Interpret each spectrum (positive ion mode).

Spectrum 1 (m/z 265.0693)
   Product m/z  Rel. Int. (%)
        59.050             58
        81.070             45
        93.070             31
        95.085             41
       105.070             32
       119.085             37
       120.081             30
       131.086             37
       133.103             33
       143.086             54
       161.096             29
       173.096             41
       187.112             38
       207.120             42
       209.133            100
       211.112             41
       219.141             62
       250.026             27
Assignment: By mass alone: 131.086 C10H11+, 119.085 C9H11+, 105.070 C8H9+, 95.085 C7H11+, 93.070 C7H9+, 81.070 C6H9+, 59.050 C3H7O+. RT 167 s.

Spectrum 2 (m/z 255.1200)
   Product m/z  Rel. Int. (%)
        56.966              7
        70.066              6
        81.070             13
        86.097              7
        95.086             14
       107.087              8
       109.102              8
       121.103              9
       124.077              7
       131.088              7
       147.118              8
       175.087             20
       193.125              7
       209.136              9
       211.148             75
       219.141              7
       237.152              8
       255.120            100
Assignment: Ion formula C11H20NaO5+; adduct and structure open. Another ion of the same compound would help confirm this. RT 166 s.

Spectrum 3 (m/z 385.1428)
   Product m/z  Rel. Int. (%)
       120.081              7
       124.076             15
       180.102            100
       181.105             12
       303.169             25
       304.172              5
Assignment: Tentative formulas, best first: C17H25N2O6S+ 0.28. By mass alone: 120.081 C8H10N+. RT 165 s.

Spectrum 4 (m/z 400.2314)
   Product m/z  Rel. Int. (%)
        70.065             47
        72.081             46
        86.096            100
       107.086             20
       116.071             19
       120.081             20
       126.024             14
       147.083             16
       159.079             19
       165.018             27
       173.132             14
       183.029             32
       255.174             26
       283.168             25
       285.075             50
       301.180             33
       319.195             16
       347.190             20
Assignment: Ion formula C20H34NO7+; adduct and structure open. A better scan would help confirm this. Confidence 0.91. RT 168 s.
Fragment ions: 107.086 C8H11+ | 159.079 C11H11O+ | 165.018 C8H5O4+ | 173.132 C13H17+ | 183.029 C8H7O5+ | 255.174 C18H23O+ | 283.168 C19H23O2+ | 301.180 C19H25O3+

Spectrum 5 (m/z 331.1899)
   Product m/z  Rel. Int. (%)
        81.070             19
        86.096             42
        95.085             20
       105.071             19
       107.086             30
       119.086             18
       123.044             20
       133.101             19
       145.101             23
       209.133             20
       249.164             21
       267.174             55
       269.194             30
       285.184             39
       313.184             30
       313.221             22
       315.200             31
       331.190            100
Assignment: Losses from the precursor: CH2O2 to 285.184, CH2O2 + H2O to 267.174. By mass alone: 145.101 C11H13+, 133.101 C10H13+, 119.086 C9H11+, 107.086 C8H11+, 105.071 C8H9+, 95.085 C7H11+, 86.096 C5H12N+, 81.070 C6H9+. RT 166 s.

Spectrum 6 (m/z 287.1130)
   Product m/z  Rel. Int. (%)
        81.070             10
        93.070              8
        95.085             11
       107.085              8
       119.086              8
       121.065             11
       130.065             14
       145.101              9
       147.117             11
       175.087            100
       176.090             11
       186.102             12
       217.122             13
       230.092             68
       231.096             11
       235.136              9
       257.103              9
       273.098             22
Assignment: Ion formula probably C14H15N4O3+. Confidence 0.88. RT 167 s.
Fragment ions: 81.070 C6H9+ | 93.070 C7H9+ | 95.085 C7H11+ | 107.085 C8H11+ | 119.086 C9H11+ | 121.065 C8H9O+ | 130.065 C9H8N+ | 145.101 C11H13+ | 147.117 C11H15+ | 175.087 C10H11N2O+ | 186.102 C11H12N3+ | 217.122 C12H15N3O+• | 230.092 C12H12N3O2+ | 257.103 C13H13N4O2+ | 273.098 C13H13N4O3+

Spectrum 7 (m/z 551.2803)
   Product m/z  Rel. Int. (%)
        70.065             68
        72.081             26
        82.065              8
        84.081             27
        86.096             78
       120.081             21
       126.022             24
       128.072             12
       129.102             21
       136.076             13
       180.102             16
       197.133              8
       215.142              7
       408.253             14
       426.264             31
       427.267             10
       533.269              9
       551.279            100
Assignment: Tentative formulas, best first: C24H43N2O12+ 0.20. Losses from the precursor: H2O to 533.269. By mass alone: 120.081 C8H10N+, 86.096 C5H12N+, 84.081 C5H10N+, 82.065 C5H8N+, 72.081 C4H10N+, 70.065 C4H8N+. RT 167 s.

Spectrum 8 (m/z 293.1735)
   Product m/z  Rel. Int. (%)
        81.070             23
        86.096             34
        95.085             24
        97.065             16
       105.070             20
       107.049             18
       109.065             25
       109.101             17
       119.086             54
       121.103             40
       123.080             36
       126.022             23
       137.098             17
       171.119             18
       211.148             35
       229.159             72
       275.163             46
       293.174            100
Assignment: Losses from the precursor: H2O to 275.163, CH2O2 + H2O to 229.159. By mass alone: 119.086 C9H11+, 109.101 C8H13+, 105.070 C8H9+, 95.085 C7H11+, 86.096 C5H12N+, 81.070 C6H9+. RT 165 s.

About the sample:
Source: Mus musculus
Mass spectrometer: Q-Exactive
Preparation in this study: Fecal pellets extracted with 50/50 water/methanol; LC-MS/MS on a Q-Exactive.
Genotype: LDLR knockout
Cage: 9
Material: feces
Dose: 4 weeks
Extract: 50/50 water/methanol
Time: collection 5
Latitude and longitude as deposited: 32.84 N, 117.26 W
Setting: In chamber
Treatment: intermittent hypoxia (IHH)
Medium: high-fat diet
Title: Mouse Fecal Metabolites
Tags: Mouse, Fecal, Feces
MassIVE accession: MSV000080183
